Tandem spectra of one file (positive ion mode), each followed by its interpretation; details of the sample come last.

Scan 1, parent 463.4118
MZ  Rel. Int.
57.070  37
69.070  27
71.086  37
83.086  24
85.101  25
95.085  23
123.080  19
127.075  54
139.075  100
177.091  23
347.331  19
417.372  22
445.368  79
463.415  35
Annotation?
Fragments with one fitting formula: 127.075 C7H11O2+, 123.080 C8H11O+, 95.085 C7H11+, 85.101 C6H13+, 83.086 C6H11+, 71.086 C5H11+, 69.070 C5H9+, 57.070 C4H9+. No confident formula. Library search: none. Elutes at 9.2 min.

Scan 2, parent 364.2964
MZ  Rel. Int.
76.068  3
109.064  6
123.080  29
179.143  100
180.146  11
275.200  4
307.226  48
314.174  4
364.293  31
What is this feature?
Fragments with one fitting formula: 123.080 C8H11O+, 109.064 C7H9O+. Candidate ion formulas, none certain: C21H38N3O2+ 0.13. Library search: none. Elutes at 9.3 min.

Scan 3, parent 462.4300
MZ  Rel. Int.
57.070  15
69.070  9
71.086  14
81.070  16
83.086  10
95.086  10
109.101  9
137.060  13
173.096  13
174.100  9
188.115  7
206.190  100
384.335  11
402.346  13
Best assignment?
Best ion formula, uncertain: C30H56NO2+. (p = 0.78). Elutes at 9.4 min.
Assigned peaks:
- m/z 206.190 C14H24N+
- m/z 173.096 C12H13O+
- m/z 137.060 C8H9O2+
- m/z 109.101 C8H13+
- m/z 95.086 C7H11+
- m/z 83.086 C6H11+
- m/z 81.070 C6H9+
- m/z 71.086 C5H11+
- m/z 69.070 C5H9+
- m/z 57.070 C4H9+

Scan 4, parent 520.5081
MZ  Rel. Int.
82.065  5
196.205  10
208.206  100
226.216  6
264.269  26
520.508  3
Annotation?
Likely the lipid Cer 34:1;O2 (C34H67NO3, [M+H-H2O]+). (p = 0.75). Elutes at 10.8 min.
Assigned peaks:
- m/z 520.508 precursor
- m/z 264.269 C18H34N+
- m/z 226.216 C14H28NO+
- m/z 208.206 C14H26N+
- m/z 196.205 C13H26N+
- m/z 82.065 C5H8N+

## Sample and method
Source given for the study: environmental samples
MS platform: Q Exactive
Study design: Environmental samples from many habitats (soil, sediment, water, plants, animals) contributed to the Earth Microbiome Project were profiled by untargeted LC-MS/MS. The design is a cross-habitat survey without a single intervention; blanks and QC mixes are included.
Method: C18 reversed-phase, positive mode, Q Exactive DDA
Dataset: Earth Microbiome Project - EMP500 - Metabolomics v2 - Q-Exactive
